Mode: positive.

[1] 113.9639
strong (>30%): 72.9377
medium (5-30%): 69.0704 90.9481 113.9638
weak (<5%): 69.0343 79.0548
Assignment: Likely iron adduct ion: FeC2H4NO+. Elutes at 445 s.

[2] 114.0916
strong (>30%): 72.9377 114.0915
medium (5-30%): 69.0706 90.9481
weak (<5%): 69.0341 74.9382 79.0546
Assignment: Best ion formula, uncertain: C6H12NO+. Much of the strong signal is not assigned to this ion. Elutes at 446 s.

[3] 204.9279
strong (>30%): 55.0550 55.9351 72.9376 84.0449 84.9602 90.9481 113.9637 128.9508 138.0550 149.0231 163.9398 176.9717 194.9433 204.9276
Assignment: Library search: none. No confident formula. Elutes at 446 s.

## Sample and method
Species: Mus musculus
Acquired on: Q Exactive
Preparation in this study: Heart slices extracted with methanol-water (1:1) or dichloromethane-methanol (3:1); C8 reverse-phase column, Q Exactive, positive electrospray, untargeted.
Run type: standard
Method: C8 column, positive mode, Q Exactive
Project: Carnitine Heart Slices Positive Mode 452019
